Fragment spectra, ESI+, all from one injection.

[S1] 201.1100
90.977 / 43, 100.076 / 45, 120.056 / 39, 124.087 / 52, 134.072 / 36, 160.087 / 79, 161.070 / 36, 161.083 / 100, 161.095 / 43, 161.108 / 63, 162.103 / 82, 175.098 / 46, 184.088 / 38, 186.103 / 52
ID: Small ions: 162.103 C9H12N3+, 134.072 C7H8N3+, 124.087 C6H10N3+, 120.056 C6H6N3+. Observed at 402 s.

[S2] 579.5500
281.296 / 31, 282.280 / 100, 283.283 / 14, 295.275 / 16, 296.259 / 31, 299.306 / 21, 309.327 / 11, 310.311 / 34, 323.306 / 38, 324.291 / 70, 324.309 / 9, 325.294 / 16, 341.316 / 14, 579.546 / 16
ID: Likely formula C36H70N2O3 ([M+H]+, ion C36H71N2O3+). (p = 0.79). Observed at 408 s.
Possible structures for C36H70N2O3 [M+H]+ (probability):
- CCCCCCCCCCCCCCCC(=O)NCCN(C(C)=O)C(=O)CCCCCCCCCCCCCCC (in silico): 0.15
- not listed: 0.85
Peaks:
- 281.296 C18H37N2+
- 282.280 C18H36NO+
- 295.275 C18H35N2O+
- 296.259 C18H34NO2+
- 299.306 C18H39N2O+
- 309.327 C20H41N2+
- 310.311 C20H40NO+
- 323.306 C20H39N2O+
- 324.291 C20H38NO2+
- 341.316 C20H41N2O2+
- 579.546 C36H71N2O3+ (precursor)

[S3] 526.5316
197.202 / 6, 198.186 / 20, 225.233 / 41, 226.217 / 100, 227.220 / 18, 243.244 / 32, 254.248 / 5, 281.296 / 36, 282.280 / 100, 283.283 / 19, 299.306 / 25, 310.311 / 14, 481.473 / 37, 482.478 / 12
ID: Formula candidates: C32H68N3O2+ 0.23. Mass differences fit C2H7N to 481.473. Observed at 412 s.

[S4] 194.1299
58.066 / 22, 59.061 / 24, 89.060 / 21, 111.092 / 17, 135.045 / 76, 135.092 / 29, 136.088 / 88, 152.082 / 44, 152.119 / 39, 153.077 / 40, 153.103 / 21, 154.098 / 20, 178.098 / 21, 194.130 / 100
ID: Ion formula probably C10H16N3O+. (p = 0.52). Observed at 416 s.
Peaks:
- 58.066 C3H8N+
- 59.061 C2H7N2+
- 111.092 C6H11N2+ loss of C4H5NO
- 135.092 C8H11N2+ loss of C2H5NO
- 136.088 C7H10N3+ loss of C3H6O
- 152.082 C7H10N3O+ loss of C3H6
- 152.119 C8H14N3+ loss of C2H2O
- 153.103 C8H13N2O+ loss of C2H3N
- 154.098 C7H12N3O+ loss of C3H4
- 178.098 C9H12N3O+ loss of CH4
- 194.130 C10H16N3O+ (precursor)

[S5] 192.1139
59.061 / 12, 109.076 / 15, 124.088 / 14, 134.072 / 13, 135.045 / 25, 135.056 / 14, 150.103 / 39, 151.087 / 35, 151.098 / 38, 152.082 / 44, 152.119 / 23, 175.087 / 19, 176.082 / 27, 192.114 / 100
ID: Ion formula probably C10H14N3O+. This scan alone may not settle the call. (p = 0.73). Observed at 419 s.
Peaks:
- 59.061 C2H7N2+
- 109.076 C6H9N2+ loss of C4H5NO
- 124.088 C6H10N3+ loss of C4H4O
- 134.072 C7H8N3+ loss of C3H6O
- 135.056 C7H7N2O+ loss of C3H7N
- 150.103 C8H12N3+ loss of C2H2O
- 151.087 C8H11N2O+ loss of C2H3N
- 152.082 C7H10N3O+ loss of C3H4
- 175.087 C10H11N2O+ loss of NH3
- 176.082 C9H10N3O+ loss of CH4
- 192.114 C10H14N3O+ (precursor)

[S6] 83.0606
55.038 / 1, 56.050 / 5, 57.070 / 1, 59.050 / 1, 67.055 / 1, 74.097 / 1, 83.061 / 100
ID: Tentatively Fomepizole, Cc1cn[nH]c1 (C4H6N2, [M+H]+). Likely class: Azoles. (p = 0.56). Observed at 421 s.
Possible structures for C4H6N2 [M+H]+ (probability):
- Fomepizole, Cc1cn[nH]c1: 0.56
- 4-methylimidazole, Cc1cnc[nH]1: 0.09
- not listed: 0.35
Peaks:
- 56.050 C3H6N+ loss of HCN
- 83.061 C4H7N2+ (precursor)

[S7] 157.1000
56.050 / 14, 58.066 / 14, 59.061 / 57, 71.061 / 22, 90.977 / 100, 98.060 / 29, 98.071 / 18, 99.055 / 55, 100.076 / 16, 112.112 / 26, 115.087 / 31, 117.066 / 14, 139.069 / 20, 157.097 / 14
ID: Unassigned. Observed at 424 s.

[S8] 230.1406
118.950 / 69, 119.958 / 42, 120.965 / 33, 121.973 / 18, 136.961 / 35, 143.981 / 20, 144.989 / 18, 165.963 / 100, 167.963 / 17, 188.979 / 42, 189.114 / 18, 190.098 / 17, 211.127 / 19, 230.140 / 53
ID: Ion formula probably C12H16N5+. Another ion of the same compound would help confirm this. Much of the strong signal is not assigned to this ion. Observed at 425 s.

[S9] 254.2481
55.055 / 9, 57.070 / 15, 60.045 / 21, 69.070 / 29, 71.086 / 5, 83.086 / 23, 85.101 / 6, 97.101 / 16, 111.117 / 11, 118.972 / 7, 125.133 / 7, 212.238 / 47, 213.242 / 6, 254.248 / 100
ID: Likely formula C16H31NO ([M+H]+, ion C16H32NO+). (p = 0.81). Observed at 430 s.
Peaks:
- 55.055 C4H7+
- 57.070 C4H9+
- 60.045 C2H6NO+
- 69.070 C5H9+
- 71.086 C5H11+
- 83.086 C6H11+
- 85.101 C6H13+
- 97.101 C7H13+
- 111.117 C8H15+
- 125.133 C9H17+
- 212.238 C14H30N+ loss of C2H2O
- 254.248 C16H32NO+ (precursor)

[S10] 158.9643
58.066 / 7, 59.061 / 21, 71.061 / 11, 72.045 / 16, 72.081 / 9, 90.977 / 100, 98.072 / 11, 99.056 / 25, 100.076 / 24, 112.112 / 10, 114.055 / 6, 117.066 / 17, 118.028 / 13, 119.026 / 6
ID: Not annotated. Observed at 431 s.

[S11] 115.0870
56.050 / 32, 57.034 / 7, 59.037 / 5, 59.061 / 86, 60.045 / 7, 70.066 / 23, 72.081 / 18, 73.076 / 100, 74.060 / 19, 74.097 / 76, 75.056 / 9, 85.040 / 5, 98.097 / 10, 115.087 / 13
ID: Likely formula C5H10N2O ([M+H]+, ion C5H11N2O+). (p = 0.87). Observed at 433 s.
Possible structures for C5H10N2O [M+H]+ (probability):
- N-(1-aminopropylidene)acetamide, CCC(N)=NC(C)=O: 0.12
- N-ethanimidoyl-N-methylacetamide, CC(=N)N(C)C(C)=O: 0.05
- not listed: 0.83
Peaks:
- 56.050 C3H6N+ loss of C2H5NO
- 57.034 C3H5O+ loss of C2H6N2
- 59.061 C2H7N2+ loss of C3H4O
- 60.045 C2H6NO+ loss of C3H5N
- 70.066 C4H8N+ loss of CH3NO
- 72.081 C4H10N+ loss of HNCO
- 73.076 C3H9N2+ loss of C2H2O
- 74.060 C3H8NO+ loss of C2H3N
- 75.056 C2H7N2O+ loss of C3H4
- 85.040 C3H5N2O+ loss of C2H6
- 115.087 C5H11N2O+ (precursor)

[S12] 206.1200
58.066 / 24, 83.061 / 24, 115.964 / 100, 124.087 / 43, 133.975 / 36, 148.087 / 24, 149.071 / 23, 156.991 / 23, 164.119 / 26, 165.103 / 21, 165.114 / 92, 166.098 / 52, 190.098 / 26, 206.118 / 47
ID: Small ions: 58.066 C3H8N+. Observed at 434 s.

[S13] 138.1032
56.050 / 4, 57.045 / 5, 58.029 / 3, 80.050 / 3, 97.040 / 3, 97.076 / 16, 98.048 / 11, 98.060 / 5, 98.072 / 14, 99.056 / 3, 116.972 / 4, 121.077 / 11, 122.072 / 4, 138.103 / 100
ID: Ion formula probably C7H12N3+. Another ion of the same compound would help confirm this. (p = 0.72). Observed at 445 s.
Peaks:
- 56.050 C3H6N+ loss of C4H6N2
- 57.045 C2H5N2+ loss of C5H7N
- 80.050 C5H6N+ loss of C2H6N2
- 97.076 C5H9N2+ loss of C2H3N
- 98.072 C4H8N3+ loss of C3H4
- 121.077 C7H9N2+ loss of NH3
- 122.072 C6H8N3+ loss of CH4
- 138.103 C7H12N3+ (precursor)

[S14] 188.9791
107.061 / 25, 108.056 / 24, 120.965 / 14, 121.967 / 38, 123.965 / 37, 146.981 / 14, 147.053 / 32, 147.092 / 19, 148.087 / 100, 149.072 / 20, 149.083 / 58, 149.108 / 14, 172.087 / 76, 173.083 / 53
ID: Not annotated. Observed at 453 s.

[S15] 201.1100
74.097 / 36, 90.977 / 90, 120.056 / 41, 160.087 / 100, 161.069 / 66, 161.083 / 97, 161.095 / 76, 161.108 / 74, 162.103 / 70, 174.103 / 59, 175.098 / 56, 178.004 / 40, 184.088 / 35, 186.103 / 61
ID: Small ions: 162.103 C9H12N3+, 120.056 C6H6N3+. Observed at 453 s.

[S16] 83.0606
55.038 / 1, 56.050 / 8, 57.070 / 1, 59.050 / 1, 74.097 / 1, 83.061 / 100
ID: Tentatively Fomepizole, Cc1cn[nH]c1 (C4H6N2, [M+H]+). Likely class: Azoles. This scan alone may not settle the call. (p = 0.51). Observed at 455 s.
Possible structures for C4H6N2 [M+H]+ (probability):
- Fomepizole, Cc1cn[nH]c1: 0.51
- 4-methylimidazole, Cc1cnc[nH]1: 0.08
- not listed: 0.41
Peaks:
- 56.050 C3H6N+ loss of HCN
- 83.061 C4H7N2+ (precursor)

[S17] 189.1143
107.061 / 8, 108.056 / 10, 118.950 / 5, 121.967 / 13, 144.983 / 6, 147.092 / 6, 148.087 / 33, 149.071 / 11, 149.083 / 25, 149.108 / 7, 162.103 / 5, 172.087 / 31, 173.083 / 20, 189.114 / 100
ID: Ion formula probably C10H13N4+. This scan alone may not settle the call. (p = 0.58). Observed at 458 s.
Peaks:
- 107.061 C6H7N2+ loss of C4H6N2
- 108.056 C5H6N3+ loss of C5H7N
- 147.092 C9H11N2+ loss of CH2N2
- 148.087 C8H10N3+ loss of C2H3N
- 149.083 C7H9N4+ loss of C3H4
- 149.108 C9H13N2+ loss of CN2
- 162.103 C9H12N3+ loss of HCN
- 172.087 C10H10N3+ loss of NH3
- 173.083 C9H9N4+ loss of CH4
- 189.114 C10H13N4+ (precursor)

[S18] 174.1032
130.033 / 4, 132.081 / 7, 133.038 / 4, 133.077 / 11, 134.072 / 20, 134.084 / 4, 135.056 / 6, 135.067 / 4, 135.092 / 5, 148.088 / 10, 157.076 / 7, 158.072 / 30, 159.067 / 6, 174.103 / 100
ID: Ion formula probably C10H12N3+. This spectrum alone may not be enough to confirm it. (p = 0.73). Observed at 459 s.
Peaks:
- 132.081 C9H10N+ loss of CH2N2
- 133.077 C8H9N2+ loss of C2H3N
- 134.072 C7H8N3+ loss of C3H4
- 134.084 C8H10N2+•
- 135.092 C8H11N2+ loss of C2HN
- 148.088 C8H10N3+ loss of C2H2
- 157.076 C10H9N2+ loss of NH3
- 158.072 C9H8N3+ loss of CH4
- 174.103 C10H12N3+ (precursor)

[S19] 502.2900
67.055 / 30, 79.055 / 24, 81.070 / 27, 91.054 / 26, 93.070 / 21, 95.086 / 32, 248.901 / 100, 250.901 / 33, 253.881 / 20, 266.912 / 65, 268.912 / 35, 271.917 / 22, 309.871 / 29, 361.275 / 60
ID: Small ions: 95.086 C7H11+, 93.070 C7H9+, 91.054 C7H7+, 81.070 C6H9+, 79.055 C6H7+, 67.055 C5H7+. Observed at 464 s.

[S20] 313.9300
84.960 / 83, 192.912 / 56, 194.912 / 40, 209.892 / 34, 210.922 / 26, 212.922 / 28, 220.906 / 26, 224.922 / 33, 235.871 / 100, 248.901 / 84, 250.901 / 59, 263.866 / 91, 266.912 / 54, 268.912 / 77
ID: Reads as inorganic or metal-containing ion. (p = 0.80). Observed at 465 s.

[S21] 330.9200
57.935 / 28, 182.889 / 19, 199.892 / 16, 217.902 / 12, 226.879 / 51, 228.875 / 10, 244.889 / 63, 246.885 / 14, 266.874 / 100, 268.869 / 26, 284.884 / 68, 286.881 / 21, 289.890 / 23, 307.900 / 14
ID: Reads as inorganic or metal-containing ion. (p = 0.80). Observed at 466 s.

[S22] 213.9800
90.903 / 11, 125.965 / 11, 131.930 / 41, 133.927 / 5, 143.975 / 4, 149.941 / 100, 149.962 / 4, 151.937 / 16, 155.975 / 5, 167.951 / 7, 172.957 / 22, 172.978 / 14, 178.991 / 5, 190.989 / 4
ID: Reads as inorganic or metal-containing ion. (p = 0.80). Observed at 469 s.

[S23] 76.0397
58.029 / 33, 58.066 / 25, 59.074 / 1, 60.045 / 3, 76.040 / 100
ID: Likely formula C2H5NO2 ([M+H]+, ion C2H6NO2+). Likely class: Carboxylic acids and derivatives. (p = 0.99). Observed at 471 s.
Possible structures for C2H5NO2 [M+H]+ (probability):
- Glycine, NCC(=O)O: 0.45
- not listed: 0.55
Peaks:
- 58.029 C2H4NO+ loss of H2O
- 76.040 C2H6NO2+ (precursor)

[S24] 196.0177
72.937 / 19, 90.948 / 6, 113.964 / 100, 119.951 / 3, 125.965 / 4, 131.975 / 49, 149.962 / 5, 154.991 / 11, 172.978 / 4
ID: Reads as inorganic or metal-containing ion. (p = 0.80). Observed at 474 s.

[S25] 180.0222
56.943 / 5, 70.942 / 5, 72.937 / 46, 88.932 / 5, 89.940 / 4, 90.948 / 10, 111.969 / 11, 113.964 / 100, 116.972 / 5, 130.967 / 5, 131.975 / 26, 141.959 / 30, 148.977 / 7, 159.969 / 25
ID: Reads as inorganic or metal-containing ion. (p = 0.80). Observed at 474 s.

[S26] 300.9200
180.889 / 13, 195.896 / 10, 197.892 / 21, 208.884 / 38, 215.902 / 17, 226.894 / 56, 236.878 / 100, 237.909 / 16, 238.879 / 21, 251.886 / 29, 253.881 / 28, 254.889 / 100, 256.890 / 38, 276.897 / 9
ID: Reads as inorganic or metal-containing ion. (p = 0.80). Observed at 481 s.

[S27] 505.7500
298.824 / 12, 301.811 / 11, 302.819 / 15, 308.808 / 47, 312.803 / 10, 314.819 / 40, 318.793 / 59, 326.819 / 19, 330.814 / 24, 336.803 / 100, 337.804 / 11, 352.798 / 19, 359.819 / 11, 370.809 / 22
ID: Reads as inorganic or metal-containing ion. (p = 0.80). Observed at 481 s.

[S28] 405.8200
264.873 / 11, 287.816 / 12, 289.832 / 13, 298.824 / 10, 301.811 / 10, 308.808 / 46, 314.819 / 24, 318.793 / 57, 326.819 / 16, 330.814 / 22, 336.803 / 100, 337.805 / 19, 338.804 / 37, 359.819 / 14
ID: Reads as inorganic or metal-containing ion. (p = 0.80). Observed at 481 s.

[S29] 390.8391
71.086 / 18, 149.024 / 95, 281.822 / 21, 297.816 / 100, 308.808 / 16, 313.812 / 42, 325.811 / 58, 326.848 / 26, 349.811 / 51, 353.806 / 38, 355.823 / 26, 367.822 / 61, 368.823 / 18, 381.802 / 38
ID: Reads as inorganic or metal-containing ion. (p = 0.80). Observed at 482 s.

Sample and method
Sample origin: Mus musculus
Mass spectrometer: Q Exactive
Study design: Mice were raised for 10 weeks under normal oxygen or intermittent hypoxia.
Sample: material: pulmonary artery
Data set: 2017 Mouse intermittent hypoxia (IH) - Aorta & pulmonary artery
